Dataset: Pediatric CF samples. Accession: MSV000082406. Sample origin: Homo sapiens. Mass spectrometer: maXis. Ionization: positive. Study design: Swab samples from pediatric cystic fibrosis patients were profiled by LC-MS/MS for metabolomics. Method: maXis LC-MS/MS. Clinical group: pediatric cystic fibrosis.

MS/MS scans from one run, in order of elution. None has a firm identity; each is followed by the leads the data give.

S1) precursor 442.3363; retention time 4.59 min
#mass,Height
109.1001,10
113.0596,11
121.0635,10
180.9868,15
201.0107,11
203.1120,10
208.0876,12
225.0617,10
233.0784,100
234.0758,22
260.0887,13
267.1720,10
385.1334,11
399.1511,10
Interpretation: Small ions: 113.0596 C6H9O2+, 109.1001 C8H13+. No formula scored well. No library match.

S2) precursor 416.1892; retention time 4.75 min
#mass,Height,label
99.0407,11,
105.0339,24,C7H5O+
111.0451,8,
149.0585,100,C9H9O2+
153.0863,9,
163.0344,8,
171.0667,7,
174.0724,6,
179.0008,6,
183.0837,6,
197.1197,7,
207.1328,7,
233.1008,7,C10H17O6+
390.1100,6,
Interpretation: Best ion formula, uncertain: C19H30NO9+. This scan alone may not settle the call.
Structure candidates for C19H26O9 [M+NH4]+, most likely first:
O=C(O)CCC(=O)OCCOCCOCCOCCOC(=O)c1ccccc1 (in silico): 0.10
not listed: 0.90

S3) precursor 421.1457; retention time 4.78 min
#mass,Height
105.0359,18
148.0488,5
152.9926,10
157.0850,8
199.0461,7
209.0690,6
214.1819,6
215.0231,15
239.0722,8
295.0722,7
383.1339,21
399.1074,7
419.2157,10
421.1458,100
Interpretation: Best ion formula, uncertain: C19H26NaO9+. Another ion of the same compound would help confirm this.

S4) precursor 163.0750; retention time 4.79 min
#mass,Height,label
76.0308,4,
77.0400,42,
78.0406,13,
91.0463,2,
95.0473,4,
98.0367,3,
105.0337,100,C7H5O+ (C3H6O lost)
106.0376,20,
106.0622,4,
107.0508,3,
Interpretation: Likely formula C10H10O2 ([M+H]+, ion C10H11O2+). This scan alone may not settle the call.
Structure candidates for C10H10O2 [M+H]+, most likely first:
Benzoylacetone, CC(=O)CC(=O)c1ccccc1: 0.35
cyclopropyl benzoate, O=C(OC1CC1)c1ccccc1: 0.18
Allyl benzoate, C=CCOC(=O)c1ccccc1: 0.04
not listed: 0.43

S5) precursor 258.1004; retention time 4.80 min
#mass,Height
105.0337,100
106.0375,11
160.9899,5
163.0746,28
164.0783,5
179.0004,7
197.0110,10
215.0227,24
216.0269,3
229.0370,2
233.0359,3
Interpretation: Likely calcium adduct ion: CaC10H20NO4+.

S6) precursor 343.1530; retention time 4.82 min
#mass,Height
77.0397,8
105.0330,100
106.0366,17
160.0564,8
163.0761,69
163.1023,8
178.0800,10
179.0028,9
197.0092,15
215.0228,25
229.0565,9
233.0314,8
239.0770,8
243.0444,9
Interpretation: [M+H]+ of C20H22O5; best candidate, uncertain: Di(propylene glycol) dibenzoate, CC(COCC(C)OC(=O)c1ccccc1)OC(=O)c1ccccc1.

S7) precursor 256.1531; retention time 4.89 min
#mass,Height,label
77.0389,4,C6H5+
105.0336,100,C7H5O+
106.0363,10,
123.0424,2,
147.9828,2,
160.9917,8,
163.0733,7,
165.9955,3,
179.0002,11,
197.0115,9,
202.0132,4,
215.0221,28,
Interpretation: Likely formula C13H18O4 ([M+NH4]+, ion C13H22NO4+).

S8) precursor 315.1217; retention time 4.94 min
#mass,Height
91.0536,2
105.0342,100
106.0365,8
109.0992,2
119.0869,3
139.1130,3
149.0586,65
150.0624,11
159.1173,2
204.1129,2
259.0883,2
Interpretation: Ion formula C18H19O5+; adduct and structure open. This scan alone may not settle the call.

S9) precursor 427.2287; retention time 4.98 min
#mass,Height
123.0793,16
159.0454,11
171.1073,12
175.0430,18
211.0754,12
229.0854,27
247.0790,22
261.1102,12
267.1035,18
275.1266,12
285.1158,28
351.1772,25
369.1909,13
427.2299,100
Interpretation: Ion formula C20H36NaO8+; adduct and structure open. Another ion of the same compound would help confirm this.

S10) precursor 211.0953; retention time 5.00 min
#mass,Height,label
90.9092,9,
95.0826,9,
105.0336,100,C7H5O+
105.0554,8,
105.0758,7,
106.0041,7,
112.9925,7,
115.0520,6,
119.0364,7,
149.0594,28,C9H9O2+ (C2H6O2 lost)
150.0663,7,
165.0006,6,
165.9905,7,
199.0466,11,
Interpretation: Likely formula C11H14O4 ([M+H]+, ion C11H15O4+).
Structure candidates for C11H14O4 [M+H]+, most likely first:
2-(2-Hydroxyethoxy)ethyl benzoate, O=C(OCCOCCO)c1ccccc1: 0.36
not listed: 0.64

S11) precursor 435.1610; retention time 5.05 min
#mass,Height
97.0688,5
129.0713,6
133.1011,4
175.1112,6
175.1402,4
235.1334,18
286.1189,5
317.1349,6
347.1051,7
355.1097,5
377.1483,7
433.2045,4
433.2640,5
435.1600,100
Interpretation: Best ion formula, uncertain: C20H28NaO9+. This scan alone may not settle the call.

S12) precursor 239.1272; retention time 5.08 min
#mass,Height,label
77.0389,12,C6H5+
95.0154,6,
97.0661,6,
100.9753,8,
105.0341,100,C7H5O+
106.0395,9,
123.0453,7,
124.0816,6,
139.0763,7,
163.0788,16,
165.0881,6,
166.1356,6,
169.1037,7,
221.0808,6,
Interpretation: Best ion formula, uncertain: C13H19O4+. This scan alone may not settle the call.

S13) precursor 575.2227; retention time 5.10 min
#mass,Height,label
233.0738,2,
259.0925,34,C13H16NaO4+
260.0960,6,
261.1081,32,C13H18NaO4+
262.1119,9,
337.1032,100,C18H18NaO5+
338.1070,18,
365.1361,18,
366.1412,3,
Interpretation: Best ion formula, uncertain: C31H36NaO9+.

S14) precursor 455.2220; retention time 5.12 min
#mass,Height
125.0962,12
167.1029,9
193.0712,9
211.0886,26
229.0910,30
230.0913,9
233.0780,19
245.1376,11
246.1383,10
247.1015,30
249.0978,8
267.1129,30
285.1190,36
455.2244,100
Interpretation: Best ion formula, uncertain: C21H36NaO9+. Another ion of the same compound would help confirm this.

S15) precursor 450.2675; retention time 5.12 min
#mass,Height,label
97.1020,25,
107.0849,12,C8H11+
125.0953,42,C8H13O+
135.0809,13,C9H11O+
171.1002,23,C9H15O3+
189.1123,51,C9H17O4+
227.1259,93,C12H19O4+
228.1277,9,
245.1371,100,C12H21O5+
246.1389,19,
263.0798,10,
337.0937,11,
397.2340,9,
447.2638,16,
Interpretation: Best ion formula, uncertain: C21H40NO9+.

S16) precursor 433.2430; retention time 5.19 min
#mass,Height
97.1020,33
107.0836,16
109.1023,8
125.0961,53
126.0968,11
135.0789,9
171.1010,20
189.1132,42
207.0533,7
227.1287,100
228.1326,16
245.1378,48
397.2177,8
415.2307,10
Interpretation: Best ion formula, uncertain: C21H37O9+. This scan alone may not settle the call.

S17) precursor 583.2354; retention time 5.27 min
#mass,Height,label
143.0843,39,C11H11+
144.0876,16,
183.1148,18,
201.1257,47,C14H17O+
267.1541,35,
283.1281,16,C16H20NaO3+
332.1035,12,
337.1065,20,
403.1684,19,
463.2025,36,
464.1992,17,C22H33NaO9+•
523.2134,100,C24H36NaO11+ (C2H4O2 lost)
524.2186,25,
583.2325,85,precursor
Interpretation: Ion formula C26H40NaO13+; adduct and structure open. This scan alone may not settle the call.

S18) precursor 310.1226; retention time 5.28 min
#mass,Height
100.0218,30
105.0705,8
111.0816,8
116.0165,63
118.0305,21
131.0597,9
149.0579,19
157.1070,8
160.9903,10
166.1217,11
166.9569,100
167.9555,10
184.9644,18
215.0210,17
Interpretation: Small ions: 131.0597 C8H7N2+. No formula scored well. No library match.

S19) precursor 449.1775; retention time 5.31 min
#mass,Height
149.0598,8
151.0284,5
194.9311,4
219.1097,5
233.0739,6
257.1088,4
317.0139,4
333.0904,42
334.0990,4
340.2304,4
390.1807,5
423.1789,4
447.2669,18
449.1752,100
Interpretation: Best ion formula, uncertain: C21H30NaO9+. This scan alone may not settle the call.

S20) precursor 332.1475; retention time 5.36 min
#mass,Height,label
105.0338,68,C7H5O+
106.0380,5,
149.0600,100,C9H9O2+
150.0630,10,
215.0194,2,
Interpretation: Likely Diethylene glycol dibenzoate, O=C(OCCOCCOC(=O)c1ccccc1)c1ccccc1 or a close isomer (C18H18O5, [M+NH4]+). Likely class: Benzene and substituted derivatives.
Structure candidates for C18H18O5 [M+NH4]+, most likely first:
Diethylene glycol dibenzoate, O=C(OCCOCCOC(=O)c1ccccc1)c1ccccc1: 0.47
not listed: 0.53

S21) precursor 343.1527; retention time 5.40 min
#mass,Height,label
95.0527,5,
105.0338,100,C7H5O+
106.0358,13,
107.0732,5,
123.0348,4,
123.0852,5,
133.0979,4,
135.0846,4,
149.0585,5,C9H9O2+
163.0747,37,C10H11O2+
164.0782,7,
185.0271,4,
197.1225,4,
325.1783,4,
Interpretation: [M+H]+ of C20H22O5; a weak lead is Di(propylene glycol) dibenzoate, CC(COCC(C)OC(=O)c1ccccc1)OC(=O)c1ccccc1 or something close to it.
Structure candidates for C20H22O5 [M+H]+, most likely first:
Di(propylene glycol) dibenzoate, CC(COCC(C)OC(=O)c1ccccc1)OC(=O)c1ccccc1: 0.43
2-(2-benzoyloxypropoxy)propyl benzoate, CC(COC(=O)c1ccccc1)OCC(C)OC(=O)c1ccccc1: 0.11
not listed: 0.46

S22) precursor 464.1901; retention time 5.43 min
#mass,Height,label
105.0355,19,
113.0957,2,
149.0247,30,
149.0590,100,C9H9O2+
150.0250,2,
150.0648,17,
193.0469,3,
193.0838,5,
213.0134,2,
215.0154,3,
227.1295,4,
245.1416,4,
305.1476,3,
405.2229,2,
Interpretation: Ion formula C23H30NO9+; adduct and structure open. This scan alone may not settle the call.

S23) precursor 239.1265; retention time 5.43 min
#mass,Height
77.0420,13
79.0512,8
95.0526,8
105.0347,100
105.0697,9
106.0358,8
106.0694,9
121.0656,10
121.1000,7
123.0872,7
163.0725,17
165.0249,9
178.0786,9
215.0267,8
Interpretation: Best ion formula, uncertain: C13H19O4+. This scan alone may not settle the call.

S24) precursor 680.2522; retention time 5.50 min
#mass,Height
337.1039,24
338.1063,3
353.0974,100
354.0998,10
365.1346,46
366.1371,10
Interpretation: Tentative formulas, best first: C30H43NNaO15+ 0.20. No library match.

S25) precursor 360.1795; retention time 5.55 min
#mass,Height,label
81.0701,5,C6H9+
105.0340,100,C7H5O+
106.0360,17,
106.0538,7,
135.0918,4,
149.0258,9,
149.0563,9,
150.0617,5,
157.0988,5,
163.0752,80,C10H11O2+
217.0862,5,C13H13O3+
221.1121,5,
251.0737,6,
263.0860,5,
Interpretation: Ion formula C20H26NO5+; adduct and structure open. This scan alone may not settle the call.

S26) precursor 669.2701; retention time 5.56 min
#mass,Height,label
169.0995,4,
228.1491,4,
337.1024,64,
338.1046,14,
353.0977,100,
354.1036,16,
369.1662,6,C20H26NaO5+
429.1947,5,C17H33O12+
489.2053,10,
549.2296,19,
550.2299,5,
609.2504,26,C28H42NaO13+ (C2H4O2 lost)
610.2626,10,C30H42O13+•
669.2707,41,precursor
Interpretation: Best ion formula, uncertain: C30H46NaO15+.

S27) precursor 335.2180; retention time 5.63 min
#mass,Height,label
105.0311,49,C5H6NaO+
106.0344,18,
121.0333,9,
143.0873,11,
149.0591,100,C9H9O2+
150.0651,54,
164.0593,9,
165.0634,11,
179.0012,9,
211.0629,13,
215.0214,15,
236.0808,8,
288.0554,10,
315.1430,10,
Interpretation: Best ion formula, uncertain: C18H32NaO4+.

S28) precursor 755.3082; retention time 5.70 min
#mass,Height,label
195.1157,4,C15H15+
253.1599,8,
269.1347,4,C12H22NaO5+
313.1797,9,C20H25O3+
337.1025,4,C18H18NaO5+
515.2379,4,
575.2513,7,
576.2530,5,C28H41NaO11+•
635.2631,13,C30H44NaO13+
636.2708,8,C30H45NaO13+•
695.2910,45,C34H47O15+ (H5NaO2 lost)
696.2931,16,
697.2895,8,
755.3068,100,precursor
Interpretation: Best ion formula, uncertain: C34H52NaO17+.

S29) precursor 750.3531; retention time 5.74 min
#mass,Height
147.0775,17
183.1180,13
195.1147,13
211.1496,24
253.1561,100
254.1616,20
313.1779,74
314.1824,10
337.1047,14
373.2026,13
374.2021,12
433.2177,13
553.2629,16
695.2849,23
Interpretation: Best ion formula, uncertain: C34H56NO17+. Another ion of the same compound would help confirm this.
